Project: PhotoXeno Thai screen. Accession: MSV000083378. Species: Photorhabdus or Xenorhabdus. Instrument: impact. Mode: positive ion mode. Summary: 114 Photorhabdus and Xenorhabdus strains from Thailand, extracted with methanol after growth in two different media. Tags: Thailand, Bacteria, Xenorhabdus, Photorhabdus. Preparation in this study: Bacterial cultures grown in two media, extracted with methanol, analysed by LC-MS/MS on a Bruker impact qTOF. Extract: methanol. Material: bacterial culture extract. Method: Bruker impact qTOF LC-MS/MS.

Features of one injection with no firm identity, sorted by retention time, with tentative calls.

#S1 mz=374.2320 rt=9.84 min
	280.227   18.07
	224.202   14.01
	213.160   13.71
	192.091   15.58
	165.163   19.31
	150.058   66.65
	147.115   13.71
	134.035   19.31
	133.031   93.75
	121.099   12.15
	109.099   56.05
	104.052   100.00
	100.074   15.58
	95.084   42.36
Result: Low-mass fragments fit 165.163 C12H21+. Formula candidates: C19H36NO4S+, score 0.49. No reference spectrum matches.

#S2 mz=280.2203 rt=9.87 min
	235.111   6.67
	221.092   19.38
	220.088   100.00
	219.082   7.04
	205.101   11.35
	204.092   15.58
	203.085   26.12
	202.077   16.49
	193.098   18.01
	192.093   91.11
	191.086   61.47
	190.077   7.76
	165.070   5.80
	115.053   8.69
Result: Best ion formula, uncertain: C15H31NNaO2+. This ion alone may not settle the call. Some main peaks are unassigned, so the spectrum may be mixed.

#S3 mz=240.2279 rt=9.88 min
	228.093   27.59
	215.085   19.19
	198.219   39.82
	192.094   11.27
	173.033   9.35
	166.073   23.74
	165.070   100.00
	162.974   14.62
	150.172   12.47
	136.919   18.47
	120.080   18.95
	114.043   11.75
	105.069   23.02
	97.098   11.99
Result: Best ion formula, uncertain: C15H30NO+. A better scan would help confirm this. Some main peaks are unassigned, so the spectrum may be mixed.

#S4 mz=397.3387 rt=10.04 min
	397.342   43.63 precursor
	334.311   19.64 C22H40NO+ (loss of CH5NO2)
	147.112   54.69 C6H15N2O2+
	131.089   7.22
	130.086   100.00 C6H12NO2+
	129.102   16.35 C6H13N2O+
	112.074   4.66 C6H10NO+
	95.084   5.73 C7H11+
Result: Tentatively the lipid FA 17:1 amide of lysine (C23H44N2O3, [M+H]+).

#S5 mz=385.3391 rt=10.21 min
	385.342   45.78 precursor
	322.311   13.16 C21H40NO+ (loss of CH5NO2)
	321.682   5.34
	148.116   6.51
	147.112   39.43 C6H15N2O2+
	136.974   5.47
	131.089   5.29
	130.086   100.00 C6H12NO2+
	129.101   17.41 C6H13N2O+
	95.085   5.20 C7H11+
Result: Tentatively Lys-C16:0, CCCCCCCCCCCCCCCC(=O)NC(CCCCN)C(=O)O or a related isomer (C22H44N2O3, [M+H]+). Likely class: Carboxylic acids and derivatives.
Possible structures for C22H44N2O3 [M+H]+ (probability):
Lys-C16:0, CCCCCCCCCCCCCCCC(=O)NC(CCCCN)C(=O)O, p=56%
2-amino-6-(hexadecanoylamino)hexanoic acid, CCCCCCCCCCCCCCCC(=O)NCCCCC(N)C(=O)O, p=6%
not listed, p=38%

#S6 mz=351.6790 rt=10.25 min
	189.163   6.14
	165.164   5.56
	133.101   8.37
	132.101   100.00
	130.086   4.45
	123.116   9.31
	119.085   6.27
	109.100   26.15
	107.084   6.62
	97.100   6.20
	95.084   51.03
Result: Low-mass fragments fit 97.100 C7H13+. Formula: undetermined. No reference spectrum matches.

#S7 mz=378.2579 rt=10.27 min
	378.262   100.00 precursor
	376.332   1.99
	360.251   1.91 C20H35NNaO3+ (loss of H2O)
	352.218   2.31
	266.182   3.78
	265.178   17.80
	196.095   0.79
	154.084   2.14
	112.086   2.55
	109.101   0.82 C8H13+
	108.080   0.77 C7H10N+
	95.060   3.61
Result: Best ion formula, uncertain: C20H37NNaO4+. This ion alone may not settle the call.

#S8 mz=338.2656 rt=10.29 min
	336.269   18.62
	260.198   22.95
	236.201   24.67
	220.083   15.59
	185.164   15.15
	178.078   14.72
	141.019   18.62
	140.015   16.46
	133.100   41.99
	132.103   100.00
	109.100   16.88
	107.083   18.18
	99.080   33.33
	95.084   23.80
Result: Best ion formula, uncertain: C20H36NO3+. Some main peaks are unassigned, so the spectrum may be mixed.

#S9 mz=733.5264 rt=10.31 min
	378.262   16.64
	221.138   10.97
	188.103   14.65 C10H15NNaO+
	177.112   40.58
	168.106   12.16
	166.090   19.73
	155.098   9.99
	146.093   26.76 C8H13NNa+
	144.076   22.68 C8H11NNa+
	133.085   100.00
	124.080   53.96
	117.090   29.35 C6H13O2+
	102.066   61.67
	99.080   10.38 C6H11O+
Result: Ion C40H74N2NaO8+, likely [2M+Na]+ of C20H37NO4; structure open. Likely class: Carboxylic acids and derivatives. This ion alone may not settle the call.

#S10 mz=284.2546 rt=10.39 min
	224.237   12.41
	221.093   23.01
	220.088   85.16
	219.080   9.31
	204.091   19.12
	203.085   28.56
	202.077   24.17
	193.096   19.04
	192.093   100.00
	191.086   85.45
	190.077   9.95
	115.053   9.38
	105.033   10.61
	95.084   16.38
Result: Best ion formula, uncertain: C17H34NO2+. A better scan would help confirm this. Some main peaks are unassigned, so the spectrum may be mixed.

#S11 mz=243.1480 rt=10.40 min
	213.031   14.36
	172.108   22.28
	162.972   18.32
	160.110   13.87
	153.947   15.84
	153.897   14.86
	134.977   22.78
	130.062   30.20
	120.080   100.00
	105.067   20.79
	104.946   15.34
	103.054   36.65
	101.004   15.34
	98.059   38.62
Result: Formula candidates: C15H19N2O+, score 0.37. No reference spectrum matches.

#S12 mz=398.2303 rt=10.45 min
	398.233   100.00 precursor
	338.268   9.56 C18H37NNaO3+ (loss of COS)
	296.296   6.93
	268.196   3.28
	267.194   11.30
	189.124   16.76
	172.040   7.72
	166.052   6.84 C5H12NO3S+
	149.027   6.01 C5H9O3S+
	127.094   3.42
	126.091   50.29 C7H12NO+
	126.035   3.55
	116.070   5.68 C5H10NO2+
	102.055   2.86 C4H8NO2+
Result: Ion C19H37NNaO4S+, likely [M+Na]+ of C19H37NO4S; structure open. Likely class: Carboxylic acids and derivatives. A better scan would help confirm this.
Possible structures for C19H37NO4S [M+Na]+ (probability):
3-hydroxytetradecanoyl methionine, CCCCCCCCCCCC(O)CC(=O)NC(CCSC)C(=O)O (in silico), p=15%
not listed, p=85%

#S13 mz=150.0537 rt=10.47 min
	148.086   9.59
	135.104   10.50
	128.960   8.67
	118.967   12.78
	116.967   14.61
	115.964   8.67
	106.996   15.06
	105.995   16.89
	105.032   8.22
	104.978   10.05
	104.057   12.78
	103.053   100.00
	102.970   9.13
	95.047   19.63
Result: Ion formula C8H8NO2+; adduct and structure open.

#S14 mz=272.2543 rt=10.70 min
	256.235   10.83
	255.252   15.19
	255.231   64.45 C16H31O2+ (loss of NH3)
	254.248   56.35 C16H32NO+ (loss of H2O)
	181.087   7.01
	180.081   20.39
	168.075   9.13
	167.072   15.60
	123.117   9.77 C9H15+
	111.116   10.51 C8H15+
	109.100   33.13 C8H13+
	97.100   7.01 C7H13+
	96.087   11.79
	95.084   100.00 C7H11+
Result: Tentatively Myristoyl Ethanolamide, CCCCCCCCCCCCCC(=O)NCCO or a related isomer (C16H33NO2, [M+H]+).

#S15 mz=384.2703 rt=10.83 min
	382.365   8.25
	282.144   10.93
	246.991   8.50
	214.990   11.90
	150.057   15.05
	148.059   72.07 C5H10NO4+
	138.032   10.44
	136.976   23.55
	130.049   100.00 C5H8NO3+
	123.115   21.36 C9H15+
	121.100   18.69 C9H13+
	113.092   7.53
	104.052   14.07
	102.054   45.39 C4H8NO2+
Result: Tentatively the lipid FA 16:1 amide of glutamic acid (C21H37NO5, [M+H]+).
